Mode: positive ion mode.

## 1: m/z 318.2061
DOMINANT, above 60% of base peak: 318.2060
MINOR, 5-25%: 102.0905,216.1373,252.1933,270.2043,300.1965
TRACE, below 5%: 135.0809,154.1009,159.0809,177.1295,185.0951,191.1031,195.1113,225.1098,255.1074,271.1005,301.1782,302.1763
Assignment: Best ion formula, uncertain: C19H28NO3+. It comes off at 195 s.

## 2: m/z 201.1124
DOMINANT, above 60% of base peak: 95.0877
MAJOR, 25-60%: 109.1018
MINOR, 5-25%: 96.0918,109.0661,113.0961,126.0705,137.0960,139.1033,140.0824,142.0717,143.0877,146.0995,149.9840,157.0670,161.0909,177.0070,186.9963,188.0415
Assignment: Losses from the precursor: CH2O2 + H2O to 137.0960. Low-mass fragments fit 109.1018 C8H13+. It comes off at 218 s.

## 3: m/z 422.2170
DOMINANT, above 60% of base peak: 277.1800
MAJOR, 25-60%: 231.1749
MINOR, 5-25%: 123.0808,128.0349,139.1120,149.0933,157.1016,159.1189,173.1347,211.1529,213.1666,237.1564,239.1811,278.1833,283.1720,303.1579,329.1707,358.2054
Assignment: Best ion formula, uncertain: C22H32NO7+. It comes off at 224 s.
Peak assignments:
123.0808 C8H11O+
128.0349 C5H6NO3+
139.1120 C9H15O+
157.1016 C12H13+
231.1749 C16H23O+ loss of C6H9NO6
239.1811 C18H23+ loss of C4H9NO7
277.1800 C17H25O3+ loss of C5H7NO4
303.1579 C18H23O4+ loss of C4H9NO3

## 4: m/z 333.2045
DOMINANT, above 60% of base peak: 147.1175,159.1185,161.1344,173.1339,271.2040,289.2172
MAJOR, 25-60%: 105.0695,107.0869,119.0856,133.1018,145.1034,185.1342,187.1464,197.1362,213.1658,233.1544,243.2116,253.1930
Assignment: Losses from the precursor: C6H10O4 to 187.1464. Low-mass fragments fit 147.1175 C11H15+, 133.1018 C10H13+, 119.0856 C9H11+, 105.0695 C8H9+. It comes off at 258 s.

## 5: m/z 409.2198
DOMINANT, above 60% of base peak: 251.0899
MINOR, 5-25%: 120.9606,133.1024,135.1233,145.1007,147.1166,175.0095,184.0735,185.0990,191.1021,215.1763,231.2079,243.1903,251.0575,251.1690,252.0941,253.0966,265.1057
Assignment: Low-mass fragments fit 147.1166 C11H15+, 145.1007 C11H13+. It comes off at 340 s.

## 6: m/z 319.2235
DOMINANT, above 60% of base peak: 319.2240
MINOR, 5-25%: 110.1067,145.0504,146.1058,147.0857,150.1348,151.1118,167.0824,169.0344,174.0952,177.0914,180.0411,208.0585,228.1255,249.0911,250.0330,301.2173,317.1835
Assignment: Best ion formula, uncertain: C18H32NaO3+. Another ion of the same compound would help confirm this. It comes off at 363 s.

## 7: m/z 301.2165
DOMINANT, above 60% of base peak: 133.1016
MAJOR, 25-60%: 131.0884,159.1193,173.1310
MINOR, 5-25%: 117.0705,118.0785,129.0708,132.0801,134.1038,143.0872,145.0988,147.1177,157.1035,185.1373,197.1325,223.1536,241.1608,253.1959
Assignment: Composition C20H29O2+; not identified further. It comes off at 397 s.

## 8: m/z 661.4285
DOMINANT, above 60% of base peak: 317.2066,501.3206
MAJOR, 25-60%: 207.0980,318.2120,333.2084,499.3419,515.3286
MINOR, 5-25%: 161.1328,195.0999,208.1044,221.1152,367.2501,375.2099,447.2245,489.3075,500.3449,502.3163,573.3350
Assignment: Low-mass fragments fit 161.1328 C12H17+. It comes off at 446 s.

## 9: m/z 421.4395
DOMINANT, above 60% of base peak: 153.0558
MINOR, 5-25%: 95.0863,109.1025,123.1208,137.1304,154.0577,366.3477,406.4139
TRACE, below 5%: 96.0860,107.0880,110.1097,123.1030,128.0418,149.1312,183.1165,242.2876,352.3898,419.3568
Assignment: Low-mass fragments fit 153.0558 C8H9O3+, 95.0863 C7H11+. It comes off at 540 s.

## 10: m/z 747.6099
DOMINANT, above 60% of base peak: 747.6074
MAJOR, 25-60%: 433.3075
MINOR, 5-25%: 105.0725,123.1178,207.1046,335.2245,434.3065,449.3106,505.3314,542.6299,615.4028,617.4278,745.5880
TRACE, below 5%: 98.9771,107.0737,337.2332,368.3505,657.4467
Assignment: Low-mass fragments fit 123.1178 C9H15+. It comes off at 606 s.

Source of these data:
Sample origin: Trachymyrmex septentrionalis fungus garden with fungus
Acquired on: maXis
Sample: strain: JKS1884; material: fungus garden; extract: dichloromethane-methanol 2:1; method: C18 reverse phase, ESI positive, maXis Q-TOF
Data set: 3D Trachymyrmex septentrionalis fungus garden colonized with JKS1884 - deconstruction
